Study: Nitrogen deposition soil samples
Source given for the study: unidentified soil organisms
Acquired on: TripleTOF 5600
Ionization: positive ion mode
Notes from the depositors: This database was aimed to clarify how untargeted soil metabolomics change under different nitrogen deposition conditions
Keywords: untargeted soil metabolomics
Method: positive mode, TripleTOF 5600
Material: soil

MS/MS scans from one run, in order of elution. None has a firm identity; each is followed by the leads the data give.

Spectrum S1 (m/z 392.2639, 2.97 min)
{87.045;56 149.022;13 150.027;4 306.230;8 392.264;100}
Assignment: Best ion formula, uncertain: C19H38NO7+. This spectrum alone may not be enough to confirm it. Estimated probability 0.55.
Annotated peaks: 87.045 C4H7O2+; 149.022 C8H5O3+; 306.230 C15H32NO5+ (C4H6O2 lost); 392.264 C19H38NO7+ precursor

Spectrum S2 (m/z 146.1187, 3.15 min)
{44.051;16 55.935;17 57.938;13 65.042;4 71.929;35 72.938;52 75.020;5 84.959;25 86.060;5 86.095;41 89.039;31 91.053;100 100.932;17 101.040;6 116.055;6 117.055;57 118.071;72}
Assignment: Best ion formula, uncertain: C7H16NO2+. Possibly formed in the source. Some main peaks are unassigned, so the spectrum may be mixed.

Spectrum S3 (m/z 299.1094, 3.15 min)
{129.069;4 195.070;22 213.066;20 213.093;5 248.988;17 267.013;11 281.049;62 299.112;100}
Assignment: Composition C12H20NaO7+; not identified further. This ion alone may not settle the call. Some main peaks are unassigned, so the spectrum may be mixed.

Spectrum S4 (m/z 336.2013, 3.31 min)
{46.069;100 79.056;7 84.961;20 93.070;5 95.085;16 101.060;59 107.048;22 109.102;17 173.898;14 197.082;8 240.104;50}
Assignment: Best ion formula, uncertain: C15H30NO7+. This spectrum alone may not be enough to confirm it. Some main peaks are unassigned, so the spectrum may be mixed.

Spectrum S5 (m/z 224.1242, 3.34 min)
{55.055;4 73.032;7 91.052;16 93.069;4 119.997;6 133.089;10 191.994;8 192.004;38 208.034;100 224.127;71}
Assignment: Composition C10H19NNaO3+; not identified further. This ion alone may not settle the call. Some main peaks are unassigned, so the spectrum may be mixed.

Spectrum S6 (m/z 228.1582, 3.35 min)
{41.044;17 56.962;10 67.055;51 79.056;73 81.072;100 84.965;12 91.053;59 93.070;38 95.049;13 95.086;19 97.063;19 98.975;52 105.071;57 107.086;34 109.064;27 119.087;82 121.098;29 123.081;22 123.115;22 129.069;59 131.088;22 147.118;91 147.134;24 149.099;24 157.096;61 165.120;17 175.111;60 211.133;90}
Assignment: C12H22NO3+; most likely C12H18O3 as [M+NH4]+. No structure assigned. Estimated probability 0.87.
Annotated peaks: 67.055 C5H7+; 79.056 C6H7+; 93.070 C7H9+; 95.049 C6H7O+; 95.086 C7H11+; 105.071 C8H9+; 107.086 C8H11+; 109.064 C7H9O+; 119.087 C9H11+; 123.081 C8H11O+; 129.069 C10H9+ (C2H13NO3 lost); 147.118 C11H15+ (CH7NO3 lost); 175.111 C12H15O+ (2 H2O + NH3 lost); 211.133 C12H19O3+ (NH3 lost)
Possible structures for C12H18O3 [M+NH4]+ (probability): Jasmonic acid, CCC=CCC1C(=O)CCC1CC(=O)O 0.11; not listed 0.89

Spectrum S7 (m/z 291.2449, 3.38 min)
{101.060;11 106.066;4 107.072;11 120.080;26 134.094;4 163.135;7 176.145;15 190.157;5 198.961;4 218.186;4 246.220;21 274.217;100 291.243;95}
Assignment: C18H31N2O+; most likely C18H30N2O as [M+H]+. No structure assigned. Likely class: Pyridines and derivatives. Estimated probability 0.74.
Annotated peaks: 106.066 C7H8N+; 120.080 C8H10N+; 176.145 C12H18N+; 246.220 C17H28N+ (CH3NO lost); 274.217 C18H28NO+ (NH3 lost); 291.243 C18H31N2O+ precursor

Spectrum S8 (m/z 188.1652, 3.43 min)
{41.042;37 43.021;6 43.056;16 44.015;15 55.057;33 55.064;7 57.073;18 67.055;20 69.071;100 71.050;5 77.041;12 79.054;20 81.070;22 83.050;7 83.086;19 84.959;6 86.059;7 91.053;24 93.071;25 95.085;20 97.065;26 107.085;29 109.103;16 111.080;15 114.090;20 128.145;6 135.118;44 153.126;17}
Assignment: C10H22NO2+; most likely C10H21NO2 as [M+H]+. No structure assigned. Estimated probability 0.97.
Annotated peaks: 67.055 C5H7+; 71.050 C4H7O+; 79.054 C6H7+; 81.070 C6H9+; 83.050 C5H7O+; 83.086 C6H11+; 91.053 C7H7+ (C3H15NO2 lost); 93.071 C7H9+ (C3H13NO2 lost); 95.085 C7H11+ (C3H11NO2 lost); 97.065 C6H9O+ (C4H13NO lost); 107.085 C8H11+ (C2H11NO2 lost); 109.103 C8H13+ (C2H9NO2 lost); 111.080 C7H11O+ (C3H11NO lost); 114.090 C6H12NO+ (C4H10O lost); 128.145 C8H18N+ (C2H4O2 lost); 135.118 C10H15+ (2 H2O + NH3 lost); 153.126 C10H17O+ (H2O + NH3 lost)

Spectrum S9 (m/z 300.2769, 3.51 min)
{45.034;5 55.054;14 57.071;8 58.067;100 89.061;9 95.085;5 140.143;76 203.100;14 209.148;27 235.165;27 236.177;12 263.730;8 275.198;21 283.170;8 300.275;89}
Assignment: By mass alone: 89.061 C4H9O2+, 58.067 C3H8N+, 57.071 C4H9+, 55.054 C4H7+, 45.034 C2H5O+. Formula: undetermined. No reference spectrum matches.

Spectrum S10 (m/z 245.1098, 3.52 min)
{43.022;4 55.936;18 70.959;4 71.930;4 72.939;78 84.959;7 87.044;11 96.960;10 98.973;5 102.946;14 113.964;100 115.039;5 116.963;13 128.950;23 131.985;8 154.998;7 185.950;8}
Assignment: Reads as inorganic or metal-containing ion. Estimated probability 0.80.

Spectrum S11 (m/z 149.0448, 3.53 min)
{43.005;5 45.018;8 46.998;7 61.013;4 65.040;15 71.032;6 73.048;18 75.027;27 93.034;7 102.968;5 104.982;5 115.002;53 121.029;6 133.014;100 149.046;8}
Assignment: By mass alone: 65.040 C5H5+. Formula: undetermined. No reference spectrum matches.

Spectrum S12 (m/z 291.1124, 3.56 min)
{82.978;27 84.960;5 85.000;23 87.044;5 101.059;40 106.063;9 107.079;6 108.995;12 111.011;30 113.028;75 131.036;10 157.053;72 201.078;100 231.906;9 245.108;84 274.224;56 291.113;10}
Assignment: Mass differences fit CH2O2 to 245.108. By mass alone: 87.044 C4H7O2+. Formula: undetermined. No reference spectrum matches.

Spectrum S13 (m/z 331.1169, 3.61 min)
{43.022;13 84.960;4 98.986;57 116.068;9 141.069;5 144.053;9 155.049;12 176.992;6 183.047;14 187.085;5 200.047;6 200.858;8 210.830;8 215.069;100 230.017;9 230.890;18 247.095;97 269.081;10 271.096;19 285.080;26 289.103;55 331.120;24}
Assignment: Tentatively Diapocynin, COc1cc(C(C)=O)cc(-c2cc(C(C)=O)cc(OC)c2O)c1O (C18H18O6, [M+H]+). Likely class: Organooxygen compounds. This scan alone may not settle the call. Estimated probability 0.50.
Annotated peaks: 141.069 C11H9+; 155.049 C11H7O+; 215.069 C13H11O3+; 247.095 C14H15O4+ (C4H4O2 lost); 269.081 C16H13O4+ (C2H6O2 lost); 271.096 C16H15O4+ (C2H4O2 lost); 331.120 C18H19O6+ precursor
Possible structures for C18H18O6 [M+H]+ (probability): Diapocynin, COc1cc(C(C)=O)cc(-c2cc(C(C)=O)cc(OC)c2O)c1O 0.50; [4-(4-acetyloxy-3-methoxyphenyl)-2-methoxyphenyl] acetate, COc1cc(-c2ccc(OC(C)=O)c(OC)c2)ccc1OC(C)=O 0.16; not listed 0.34

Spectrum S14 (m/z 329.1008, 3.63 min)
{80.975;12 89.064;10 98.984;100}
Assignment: C13H22KO7+; most likely C13H22O7 as [M+K]+. No structure assigned. This ion alone may not settle the call. Estimated probability 0.75.
Annotated peaks: 80.975 C2H2KO+; 98.984 C2H4KO2+

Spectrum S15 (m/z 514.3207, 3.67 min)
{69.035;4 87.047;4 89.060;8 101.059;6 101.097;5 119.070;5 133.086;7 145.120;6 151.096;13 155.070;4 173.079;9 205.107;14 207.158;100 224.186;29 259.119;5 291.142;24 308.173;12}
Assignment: C23H48NO11+; most likely C23H44O11 as [M+NH4]+. No structure assigned. Estimated probability 0.72.
Annotated peaks: 69.035 C4H5O+; 89.060 C4H9O2+; 101.059 C5H9O2+; 101.097 C6H13O+; 119.070 C5H11O3+; 133.086 C6H13O3+; 151.096 C6H15O4+; 155.070 C8H11O3+; 205.107 C9H17O5+; 207.158 C10H23O4+; 259.119 C12H19O6+; 308.173 C13H26NO7+
